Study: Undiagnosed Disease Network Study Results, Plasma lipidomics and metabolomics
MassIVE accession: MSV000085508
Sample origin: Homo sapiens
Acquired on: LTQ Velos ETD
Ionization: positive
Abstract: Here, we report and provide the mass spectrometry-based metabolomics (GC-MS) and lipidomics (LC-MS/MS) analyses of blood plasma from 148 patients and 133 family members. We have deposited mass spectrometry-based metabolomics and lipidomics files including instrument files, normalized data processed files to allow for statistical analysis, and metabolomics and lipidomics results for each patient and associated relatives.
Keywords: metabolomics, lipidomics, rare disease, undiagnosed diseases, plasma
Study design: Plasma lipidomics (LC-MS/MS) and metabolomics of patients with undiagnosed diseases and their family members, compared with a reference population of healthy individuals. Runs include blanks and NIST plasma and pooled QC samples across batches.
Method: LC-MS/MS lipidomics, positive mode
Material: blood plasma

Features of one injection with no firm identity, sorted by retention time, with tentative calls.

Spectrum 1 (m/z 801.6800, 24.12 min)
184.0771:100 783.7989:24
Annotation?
Best ion formula, uncertain: C46H94N2O6P+. A better scan would help confirm this.

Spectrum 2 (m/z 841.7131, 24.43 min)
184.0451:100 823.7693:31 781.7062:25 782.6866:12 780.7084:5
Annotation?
Best ion formula, uncertain: C49H98N2O6P+. A better scan would help confirm this.

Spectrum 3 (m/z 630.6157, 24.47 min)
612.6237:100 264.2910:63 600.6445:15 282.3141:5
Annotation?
Best ion formula, uncertain: C42H80NO2+. A better scan would help confirm this. Much of the strong signal is not assigned to this ion.

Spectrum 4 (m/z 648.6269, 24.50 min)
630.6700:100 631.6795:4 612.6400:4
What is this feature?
Ion formula C42H82NO3+; adduct and structure open. A better scan would help confirm this. Much of the strong signal is not assigned to this ion.

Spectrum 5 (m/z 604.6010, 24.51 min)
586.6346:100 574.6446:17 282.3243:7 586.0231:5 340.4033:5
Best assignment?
Ion formula C40H78NO2+; adduct and structure open. A better scan would help confirm this. Much of the strong signal is not assigned to this ion.

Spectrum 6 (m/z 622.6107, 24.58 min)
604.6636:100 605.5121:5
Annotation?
Best ion formula, uncertain: C40H80NO3+. Much of the strong signal is not assigned to this ion.

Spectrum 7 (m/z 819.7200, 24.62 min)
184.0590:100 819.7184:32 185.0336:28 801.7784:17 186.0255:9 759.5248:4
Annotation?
Best ion formula, uncertain: C47H98N2O6P+. What was isolated is the M+2 isotope of that ion.

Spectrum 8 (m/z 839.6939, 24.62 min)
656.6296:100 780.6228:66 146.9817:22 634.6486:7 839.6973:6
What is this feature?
C47H97N2NaO6P+; most likely C47H97N2O6P as [M+Na]+. No structure assigned. Likely class: Sphingolipids. Confidence 0.76.
Assigned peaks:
146.9817: C2H5NaO4P+
634.6486: C42H84NO2+
780.6228: C44H88NNaO6P+
839.6973: C47H97N2NaO6P+ precursor

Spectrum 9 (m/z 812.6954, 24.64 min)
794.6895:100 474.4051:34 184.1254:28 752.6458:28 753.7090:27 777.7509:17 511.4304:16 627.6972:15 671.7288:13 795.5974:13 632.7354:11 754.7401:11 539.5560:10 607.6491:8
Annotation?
Best ion formula, uncertain: C48H94NO8+.

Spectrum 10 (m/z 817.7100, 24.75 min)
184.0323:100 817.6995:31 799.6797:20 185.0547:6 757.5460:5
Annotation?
Best ion formula, uncertain: C47H98N2O6P+. A better scan would help confirm this.

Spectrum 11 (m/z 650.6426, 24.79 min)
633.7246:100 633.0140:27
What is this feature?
Ion formula C42H84NO3+; adduct and structure open. A better scan would help confirm this. Much of the strong signal is not assigned to this ion.

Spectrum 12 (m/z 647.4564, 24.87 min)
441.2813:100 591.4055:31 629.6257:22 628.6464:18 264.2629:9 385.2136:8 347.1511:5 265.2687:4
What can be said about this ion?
Ion formula C42H64O3P+; adduct and structure open. A better scan would help confirm this.

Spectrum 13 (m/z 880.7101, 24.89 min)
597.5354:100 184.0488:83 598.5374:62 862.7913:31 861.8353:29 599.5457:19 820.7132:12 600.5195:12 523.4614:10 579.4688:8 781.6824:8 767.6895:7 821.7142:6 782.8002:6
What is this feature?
Best ion formula, uncertain: C52H99NO7P+. A better scan would help confirm this. Confidence 0.71.
Assigned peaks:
597.5354: C37H74O3P+
767.6895: C51H91O4+
781.6824: C48H94O5P+
821.7142: C51H98O5P+

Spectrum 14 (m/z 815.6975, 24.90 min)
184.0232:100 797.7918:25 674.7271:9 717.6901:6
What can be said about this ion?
Best ion formula, uncertain: C47H96N2O6P+. A better scan would help confirm this.

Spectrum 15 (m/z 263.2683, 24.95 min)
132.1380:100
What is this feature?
Best ion formula, uncertain: C14H35N2O2+. Confidence 0.74.
Assigned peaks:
132.1380: C7H18NO+

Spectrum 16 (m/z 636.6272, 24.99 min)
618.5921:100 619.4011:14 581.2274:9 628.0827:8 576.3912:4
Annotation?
Best ion formula, uncertain: C41H82NO3+. Likely class: Sphingolipids. Confidence 0.54.

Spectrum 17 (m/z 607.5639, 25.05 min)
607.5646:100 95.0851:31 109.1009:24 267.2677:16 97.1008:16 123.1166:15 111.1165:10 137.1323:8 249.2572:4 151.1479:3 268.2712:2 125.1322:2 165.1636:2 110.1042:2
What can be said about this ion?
Ion formula C39H75O4+; adduct and structure open. Likely class: Glycerolipids. Confidence 1.00.
Assigned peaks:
95.0851: C7H11+
97.1008: C7H13+
109.1009: C8H13+
111.1165: C8H15+
123.1166: C9H15+
125.1322: C9H17+
137.1323: C10H17+
151.1479: C11H19+
165.1636: C12H21+
249.2572: C18H33+
267.2677: C18H35O+
607.5646: C39H75O4+ precursor

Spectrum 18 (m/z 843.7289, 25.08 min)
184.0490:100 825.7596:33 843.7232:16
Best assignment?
Probably SM 44:1;O2, C49H99N2O6P, as [M+H]+. A better scan would help confirm this. Confidence 0.84.

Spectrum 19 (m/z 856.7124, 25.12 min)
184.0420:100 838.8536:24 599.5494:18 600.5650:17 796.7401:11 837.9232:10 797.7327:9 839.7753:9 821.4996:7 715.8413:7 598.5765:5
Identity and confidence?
Best ion formula, uncertain: C50H99NO7P+. A better scan would help confirm this.

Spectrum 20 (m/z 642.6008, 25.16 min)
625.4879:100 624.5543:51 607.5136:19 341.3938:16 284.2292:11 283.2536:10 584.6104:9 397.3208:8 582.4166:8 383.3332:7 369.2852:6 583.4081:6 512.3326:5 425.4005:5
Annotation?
Best ion formula, uncertain: C39H80NO5+.

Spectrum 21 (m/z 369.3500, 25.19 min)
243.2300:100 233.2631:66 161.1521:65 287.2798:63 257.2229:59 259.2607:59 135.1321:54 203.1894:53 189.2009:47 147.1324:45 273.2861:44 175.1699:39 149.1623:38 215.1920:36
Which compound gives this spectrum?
Ion formula C27H45+; adduct and structure open. A better scan would help confirm this. Much of the strong signal is not assigned to this ion.

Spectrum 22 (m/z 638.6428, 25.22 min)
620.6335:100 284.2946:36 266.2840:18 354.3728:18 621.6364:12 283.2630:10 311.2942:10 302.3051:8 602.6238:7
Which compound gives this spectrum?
Probably Cer 41:0;O2, C41H83NO3, as [M+H]+. Confidence 0.81.
Assigned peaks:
266.2840: C18H36N+
283.2630: C18H35O2+
284.2946: C18H38NO+
302.3051: C18H40NO2+
311.2942: C20H39O2+
354.3728: C23H48NO+
602.6238: C41H80NO+
620.6335: C41H82NO2+

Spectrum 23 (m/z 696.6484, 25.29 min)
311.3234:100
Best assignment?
Best ion formula, uncertain: C43H86NO5+. Much of the strong signal is not assigned to this ion.

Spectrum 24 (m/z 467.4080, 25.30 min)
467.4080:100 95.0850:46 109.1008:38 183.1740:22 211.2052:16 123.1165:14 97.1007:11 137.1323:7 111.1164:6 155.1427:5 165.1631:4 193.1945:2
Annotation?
Best ion formula, uncertain: C29H55O4+.
Assigned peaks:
95.0850: C7H11+
97.1007: C7H13+
109.1008: C8H13+
111.1164: C8H15+
123.1165: C9H15+
137.1323: C10H17+
155.1427: C10H19O+
165.1631: C12H21+
183.1740: C12H23O+
193.1945: C14H25+
211.2052: C14H27O+
467.4080: C29H55O4+ precursor

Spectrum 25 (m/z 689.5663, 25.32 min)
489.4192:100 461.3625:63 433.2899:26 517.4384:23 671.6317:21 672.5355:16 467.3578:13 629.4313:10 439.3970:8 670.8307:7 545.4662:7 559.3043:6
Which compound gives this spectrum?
Ion formula C41H78NaO6+; adduct and structure open. A better scan would help confirm this.

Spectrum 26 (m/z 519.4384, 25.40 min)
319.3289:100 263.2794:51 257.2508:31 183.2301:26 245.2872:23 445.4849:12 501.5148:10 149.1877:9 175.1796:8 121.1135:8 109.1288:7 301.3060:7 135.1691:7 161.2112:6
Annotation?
Ion formula C33H59O4+; adduct and structure open. A better scan would help confirm this.

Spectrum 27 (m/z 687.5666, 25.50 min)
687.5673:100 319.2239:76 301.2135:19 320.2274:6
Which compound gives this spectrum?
C45H76NaO3+; most likely C45H76O3 as [M+Na]+. No structure assigned. Likely class: Steroids and steroid derivatives. Confidence 0.73.
Assigned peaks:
301.2135: C18H30NaO2+
319.2239: C18H32NaO3+
687.5673: C45H76NaO3+ precursor

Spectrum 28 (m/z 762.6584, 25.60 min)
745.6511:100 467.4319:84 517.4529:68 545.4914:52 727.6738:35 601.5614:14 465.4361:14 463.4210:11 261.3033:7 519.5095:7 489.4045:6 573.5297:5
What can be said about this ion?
Ion formula C47H88NO6+; adduct and structure open. A better scan would help confirm this.

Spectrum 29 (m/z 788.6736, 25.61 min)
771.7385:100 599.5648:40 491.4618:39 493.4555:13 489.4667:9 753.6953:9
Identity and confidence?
Best ion formula, uncertain: C49H90NO6+. A better scan would help confirm this. Much of the strong signal is not assigned to this ion.
